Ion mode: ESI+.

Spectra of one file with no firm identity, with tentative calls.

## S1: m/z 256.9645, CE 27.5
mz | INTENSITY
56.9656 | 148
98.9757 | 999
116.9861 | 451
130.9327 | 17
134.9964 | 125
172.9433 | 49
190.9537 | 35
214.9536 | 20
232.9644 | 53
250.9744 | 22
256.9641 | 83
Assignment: Likely inorganic or metal-containing ion.

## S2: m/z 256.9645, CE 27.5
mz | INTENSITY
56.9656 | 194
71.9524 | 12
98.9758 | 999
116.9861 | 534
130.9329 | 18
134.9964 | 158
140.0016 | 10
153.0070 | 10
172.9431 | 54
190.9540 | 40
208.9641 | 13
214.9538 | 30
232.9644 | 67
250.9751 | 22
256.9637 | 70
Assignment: Likely inorganic or metal-containing ion.

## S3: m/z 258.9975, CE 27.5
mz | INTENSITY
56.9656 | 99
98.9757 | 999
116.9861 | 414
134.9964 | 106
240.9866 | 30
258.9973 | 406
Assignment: Likely inorganic or metal-containing ion.

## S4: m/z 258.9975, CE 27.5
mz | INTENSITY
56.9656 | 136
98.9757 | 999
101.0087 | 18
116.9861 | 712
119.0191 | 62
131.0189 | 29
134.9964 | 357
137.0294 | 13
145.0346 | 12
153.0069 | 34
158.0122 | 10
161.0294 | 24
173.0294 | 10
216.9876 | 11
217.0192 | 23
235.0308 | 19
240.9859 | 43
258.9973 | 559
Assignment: Likely inorganic or metal-containing ion.

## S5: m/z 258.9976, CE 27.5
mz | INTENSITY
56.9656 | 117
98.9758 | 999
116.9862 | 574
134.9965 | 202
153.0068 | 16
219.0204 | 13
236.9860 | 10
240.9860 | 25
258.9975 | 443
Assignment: Likely inorganic or metal-containing ion.

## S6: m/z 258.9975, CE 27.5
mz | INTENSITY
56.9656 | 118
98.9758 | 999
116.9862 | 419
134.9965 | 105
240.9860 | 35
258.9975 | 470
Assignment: Likely inorganic or metal-containing ion.

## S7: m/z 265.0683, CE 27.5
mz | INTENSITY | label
50.0024 | 14 | 
72.0818 | 18 | 
75.0446 | 71 | C3H7O2+
81.0345 | 20 | 
81.0453 | 27 | 
121.0288 | 16 | 
122.0716 | 217 | 
131.9287 | 12 | 
144.0479 | 57 | 
145.0284 | 41 | C9H5O2+
177.0547 | 48 | C10H9O3+
191.0313 | 999 | C8H8NaO4+
192.0350 | 19 | 
205.0471 | 176 | C9H10NaO4+
Assignment: Tentative composition C11H14NaO6+.

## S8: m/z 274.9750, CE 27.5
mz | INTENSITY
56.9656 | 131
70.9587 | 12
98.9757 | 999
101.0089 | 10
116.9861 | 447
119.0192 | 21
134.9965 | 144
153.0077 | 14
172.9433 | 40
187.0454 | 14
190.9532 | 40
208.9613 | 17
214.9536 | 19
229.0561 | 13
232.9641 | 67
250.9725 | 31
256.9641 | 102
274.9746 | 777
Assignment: Likely inorganic or metal-containing ion.

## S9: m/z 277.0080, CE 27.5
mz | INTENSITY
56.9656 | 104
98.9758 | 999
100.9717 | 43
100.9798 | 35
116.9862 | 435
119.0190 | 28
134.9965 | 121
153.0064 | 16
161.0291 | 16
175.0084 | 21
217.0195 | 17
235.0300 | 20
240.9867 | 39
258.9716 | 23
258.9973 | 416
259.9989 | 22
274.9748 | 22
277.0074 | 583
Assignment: Likely calcium adduct ion: CaC4H13O11+.

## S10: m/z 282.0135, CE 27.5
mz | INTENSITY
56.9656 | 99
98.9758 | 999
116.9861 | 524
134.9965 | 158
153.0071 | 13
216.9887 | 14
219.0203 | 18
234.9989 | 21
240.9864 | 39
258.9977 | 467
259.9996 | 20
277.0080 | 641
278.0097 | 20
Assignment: Likely calcium adduct ion: CaC6H12NO9+.

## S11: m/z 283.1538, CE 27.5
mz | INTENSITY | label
55.0187 | 459 | C3H3O+
55.0550 | 818 | C4H7+
57.0343 | 669 | C3H5O+
67.0550 | 481 | C5H7+
79.0548 | 741 | C6H7+
81.0341 | 345 | C5H5O+
81.0705 | 601 | C6H9+
83.0133 | 382 | C4H3O2+
83.0497 | 521 | C5H7O+
83.0862 | 398 | C6H11+
91.0547 | 500 | C7H7+
93.0703 | 774 | C7H9+
107.0858 | 435 | C8H11+
119.0856 | 361 | C9H11+
135.1170 | 447 | C10H15+
145.1012 | 553 | C11H13+
163.1116 | 999 | C11H15O+
283.1537 | 908 | precursor
Assignment: Likely formula C15H22O5 ([M+H]+, ion C15H23O5+).

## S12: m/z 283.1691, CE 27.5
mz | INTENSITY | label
165.0697 | 35 | C13H9+
179.0852 | 35 | C14H11+
180.0933 | 46 | C14H12+•
181.0648 | 64 | C13H9O+
195.1167 | 130 | C15H15+
207.0803 | 38 | 
208.0878 | 82 | C15H12O+•
211.0748 | 35 | C14H11O2+
222.1039 | 44 | C16H14O+•
223.1114 | 400 | C16H15O+
225.0905 | 138 | C15H13O2+
237.1632 | 55 | C18H21+
240.1140 | 193 | C16H16O2+•
241.1218 | 116 | C16H17O2+
254.1297 | 52 | C17H18O2+•
265.1583 | 182 | C19H21O+
268.1455 | 46 | C18H20O2+•
283.1689 | 999 | precursor
Assignment: Tentatively Miltirone, CC(C)C1=Cc2ccc3c(c2C(=O)C1=O)CCCC3(C)C (C19H22O2, [M+H]+). Likely class: Prenol lipids.
Ranked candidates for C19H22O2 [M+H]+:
Miltirone, CC(C)C1=Cc2ccc3c(c2C(=O)C1=O)CCCC3(C)C, p=0.61
not listed, p=0.39

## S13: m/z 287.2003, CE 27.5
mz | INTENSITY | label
67.0549 | 23 | 
79.0548 | 24 | 
81.0704 | 17 | 
91.0547 | 53 | C7H7+
93.0703 | 33 | 
95.0859 | 22 | 
105.0701 | 22 | 
107.0857 | 18 | 
109.1014 | 24 | 
119.0856 | 47 | C9H11+
133.0650 | 16 | 
147.0803 | 999 | C10H11O+
148.0835 | 23 | 
149.0959 | 500 | C10H13O+
153.0180 | 25 | 
161.0961 | 22 | 
173.0961 | 26 | 
287.2000 | 553 | precursor
Assignment: Likely formula C19H26O2 ([M+H]+, ion C19H27O2+).
Ranked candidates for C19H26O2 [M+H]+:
Cc1cc2c(cc1O)CCC1C2CCC2(C)C(O)CCC12, p=0.06
CC12CCC3c4ccc(O)cc4CCC3(C)C1CCC2O, p=0.05
Cc1c(O)ccc2c1CCC1C2CCC2(C)C(O)CCC12, p=0.03
not listed, p=0.86

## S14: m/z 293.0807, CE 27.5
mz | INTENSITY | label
155.0492 | 52 | C11H7O+
165.0700 | 48 | C13H9+
178.0776 | 259 | C14H10+•
179.0854 | 359 | C14H11+
189.0698 | 88 | C15H9+
190.0773 | 40 | 
191.0853 | 76 | C15H11+
207.0805 | 121 | C15H11O+
217.0647 | 75 | C16H9O+
219.0805 | 113 | C16H11O+
235.0752 | 903 | C16H11O2+
237.0906 | 101 | C16H13O2+
247.0753 | 273 | C17H11O2+
262.0616 | 45 | 
263.0702 | 788 | C17H11O3+
265.0861 | 79 | C17H13O3+
275.0700 | 202 | C18H11O3+
293.0808 | 999 | precursor
Assignment: Likely formula C18H12O4 ([M+H]+, ion C18H13O4+).
Ranked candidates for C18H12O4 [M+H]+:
Tanshinol A, Cc1coc2c1C(=O)C(=O)c1c-2ccc2c(CO)cccc12, p=0.09
O=C1c2c(ccc3ccccc23)OC2C3=C(C=CC12)OCO3, p=0.07
C=C1CC=Cc2c1ccc1c2C(=O)C(=O)c2c(CO)coc2-1 (in silico), p=0.03
not listed, p=0.81

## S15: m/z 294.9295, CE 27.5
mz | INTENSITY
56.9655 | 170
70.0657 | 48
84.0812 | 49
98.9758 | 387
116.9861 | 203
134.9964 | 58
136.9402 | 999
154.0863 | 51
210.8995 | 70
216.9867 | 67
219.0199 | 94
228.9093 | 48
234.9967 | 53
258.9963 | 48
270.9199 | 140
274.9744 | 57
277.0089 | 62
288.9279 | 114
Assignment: Likely inorganic or metal-containing ion.

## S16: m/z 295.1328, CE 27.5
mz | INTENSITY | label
141.0697 | 159 | C11H9+
169.0646 | 474 | C12H9O+
178.0776 | 181 | C14H10+•
179.0854 | 61 | C14H11+
193.1012 | 140 | C15H13+
197.0596 | 155 | C13H9O2+
211.0748 | 61 | C14H11O2+
221.0962 | 131 | C16H13O+
225.0545 | 379 | C14H9O3+
249.0903 | 211 | 
251.0702 | 81 | C16H11O3+
253.0853 | 108 | C16H13O3+
262.0987 | 63 | C18H14O2+•
267.1009 | 94 | 
267.1373 | 279 | 
277.0852 | 104 | 
277.1213 | 69 | 
295.1320 | 999 | precursor
Assignment: Tentatively Tanshinone Iia, Cc1coc2c1C(=O)C(=O)c1c-2ccc2c1CCCC2(C)C (C19H18O3, [M+H]+).
Ranked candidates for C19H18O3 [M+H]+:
Tanshinone Iia, Cc1coc2c1C(=O)C(=O)c1c-2ccc2c1CCCC2(C)C, p=0.60
Cc1coc2c1C(=O)C(=O)c1c-2ccc2c1CC(C)(C)CC2, p=0.18
Cc1coc2c1C(=O)C(=O)c1c-2ccc2c1CCC(C)(C)C2, p=0.10
CC1=CCC(C)c2c1ccc1c2C(=O)C(=O)C2=C1OCC2C, p=0.03
not listed, p=0.09

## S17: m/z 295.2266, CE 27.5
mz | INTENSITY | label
53.0394 | 272 | C4H5+
55.0551 | 378 | C4H7+
67.0550 | 830 | C5H7+
69.0706 | 591 | C5H9+
79.0548 | 485 | C6H7+
81.0341 | 992 | C5H5O+
81.0705 | 737 | C6H9+
83.0498 | 216 | C5H7O+
91.0546 | 271 | C7H7+
93.0703 | 530 | C7H9+
95.0496 | 538 | C6H7O+
95.0859 | 313 | C7H11+
105.0702 | 315 | C8H9+
107.0858 | 359 | C8H11+
109.1013 | 272 | C8H13+
133.1009 | 251 | C10H13+
151.1117 | 690 | C10H15O+
277.2161 | 999 | C18H29O2+
Assignment: A weak lead: FA 18:3;O, C18H30O3, [M+H]+.

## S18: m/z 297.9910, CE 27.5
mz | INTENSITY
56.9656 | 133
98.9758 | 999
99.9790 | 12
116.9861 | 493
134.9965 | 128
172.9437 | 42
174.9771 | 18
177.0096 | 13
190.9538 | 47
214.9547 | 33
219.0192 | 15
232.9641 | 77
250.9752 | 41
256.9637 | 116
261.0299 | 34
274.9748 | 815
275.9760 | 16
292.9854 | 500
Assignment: Likely inorganic or metal-containing ion.

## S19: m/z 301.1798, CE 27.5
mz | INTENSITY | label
69.0707 | 33 | C5H9+
81.0704 | 25 | C6H9+
137.0597 | 52 | C8H9O2+
145.0647 | 24 | C10H9O+
151.0751 | 16 | C9H11O2+
159.0805 | 21 | C11H11O+
163.0753 | 48 | C10H11O2+
175.0753 | 21 | C11H11O2+
177.0907 | 37 | C11H13O2+
185.0959 | 16 | C13H13O+
187.0752 | 56 | C12H11O2+
189.0909 | 48 | C12H13O2+
203.1066 | 202 | C13H15O2+
215.1064 | 50 | C14H15O2+
271.1695 | 24 | C18H23O2+
272.1768 | 109 | C18H24O2+•
273.1845 | 73 | C18H25O2+
301.1795 | 999 | precursor
Assignment: Tentative composition C19H25O3+.

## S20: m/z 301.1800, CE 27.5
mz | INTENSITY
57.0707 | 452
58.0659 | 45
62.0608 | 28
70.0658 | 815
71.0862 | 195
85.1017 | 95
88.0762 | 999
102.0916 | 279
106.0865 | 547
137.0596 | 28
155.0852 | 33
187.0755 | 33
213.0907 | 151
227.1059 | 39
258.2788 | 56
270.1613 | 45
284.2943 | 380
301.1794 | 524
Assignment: By mass alone: 106.0865 C4H12NO2+, 102.0916 C5H12NO+, 88.0762 C4H10NO+, 85.1017 C6H13+.

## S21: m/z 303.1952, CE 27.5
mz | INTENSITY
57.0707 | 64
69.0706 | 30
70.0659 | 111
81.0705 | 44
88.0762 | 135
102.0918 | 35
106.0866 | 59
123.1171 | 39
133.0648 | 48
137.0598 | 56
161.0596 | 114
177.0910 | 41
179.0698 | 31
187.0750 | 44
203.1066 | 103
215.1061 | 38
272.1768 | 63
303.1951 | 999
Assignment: By mass alone: 123.1171 C9H15+, 102.0918 C5H12NO+, 88.0762 C4H10NO+.

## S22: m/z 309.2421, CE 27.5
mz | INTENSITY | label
55.0551 | 219 | C4H7+
67.0550 | 423 | C5H7+
69.0706 | 225 | C5H9+
71.0863 | 558 | C5H11+
79.0548 | 451 | C6H7+
81.0706 | 585 | C6H9+
91.0547 | 292 | C7H7+
93.0703 | 557 | C7H9+
95.0860 | 404 | C7H11+
99.0809 | 446 | C6H11O+
105.0697 | 160 | C8H9+
107.0859 | 267 | C8H11+
119.0857 | 141 | C9H11+
121.1012 | 277 | C9H13+
135.1168 | 379 | C10H15+
151.1117 | 146 | C10H15O+
179.1430 | 999 | C12H19O+
277.2162 | 523 | C18H29O2+
Assignment: A weak lead: FA 18:3;O methyl ester, C19H32O3, [M+H]+.

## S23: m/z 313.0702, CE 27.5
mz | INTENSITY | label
123.0442 | 201 | C7H7O2+
137.0234 | 374 | C7H5O3+
165.0699 | 193 | C13H9+
197.0596 | 492 | C13H9O2+
205.0647 | 266 | C15H9O+
221.0595 | 480 | C15H9O2+
223.0752 | 504 | C15H11O2+
225.0543 | 289 | C14H9O3+
233.0598 | 206 | C16H9O2+
239.0699 | 275 | C15H11O3+
243.0650 | 410 | C14H11O4+
249.0546 | 491 | C16H9O3+
251.0700 | 369 | C16H11O3+
267.0650 | 542 | C16H11O4+
277.0493 | 227 | C17H9O4+
285.0755 | 460 | C16H13O5+
295.0598 | 393 | C17H11O5+
313.0702 | 999 | precursor
Assignment: Likely formula C17H12O6 ([M+H]+, ion C17H13O6+).

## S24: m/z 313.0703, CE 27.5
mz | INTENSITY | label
111.0807 | 370 | 
137.0235 | 544 | C7H5O3+
137.0596 | 322 | 
139.0754 | 309 | 
151.0391 | 489 | C8H7O3+
151.0754 | 483 | 
197.0596 | 466 | C13H9O2+
205.0646 | 305 | C15H9O+
221.0597 | 619 | C15H9O2+
223.0753 | 556 | C15H11O2+
225.0545 | 333 | C14H9O3+
243.0650 | 400 | C14H11O4+
249.0546 | 528 | C16H9O3+
251.0701 | 356 | C16H11O3+
267.0651 | 559 | C16H11O4+
285.0756 | 460 | C16H13O5+
295.0593 | 381 | 
313.0703 | 999 | precursor
Assignment: Likely formula C17H12O6 ([M+H]+, ion C17H13O6+).
Ranked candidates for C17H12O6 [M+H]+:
O=C1OC(c2ccc(O)c(O)c2)=CC1=Cc1ccc(O)c(O)c1, p=0.15
O=C(O)c1cc(-c2ccc(O)c(O)c2)c2cc(O)c(O)cc2c1, p=0.13
O=C(O)C=Cc1ccc(O)c2oc(-c3ccc(O)c(O)c3)cc12, p=0.07
Antibiotic BE 23372M, O=C1OC(c2ccc(O)c(O)c2)=CC1=Cc1cc(O)cc(O)c1, p=0.05
O=C(O)C=Cc1ccc(O)c2c1C=Cc1cc(O)c(O)cc1O2, p=0.04
not listed, p=0.56

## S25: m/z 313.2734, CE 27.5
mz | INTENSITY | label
55.0551 | 94 | C4H7+
57.0343 | 199 | C3H5O+
57.0707 | 676 | C4H9+
67.0549 | 139 | C5H7+
69.0706 | 89 | C5H9+
71.0862 | 415 | C5H11+
81.0705 | 166 | C6H9+
83.0862 | 117 | C6H11+
85.1018 | 223 | C6H13+
89.0603 | 41 | 
95.0860 | 242 | C7H11+
97.1018 | 59 | C7H13+
109.1015 | 99 | C8H13+
123.1171 | 51 | C9H15+
137.1325 | 23 | 
239.2367 | 27 | 
257.2474 | 55 | C16H33O2+
313.2733 | 999 | precursor
Assignment: Likely the lipid MG 16:0 (C19H38O4, [M+H-H2O]+).
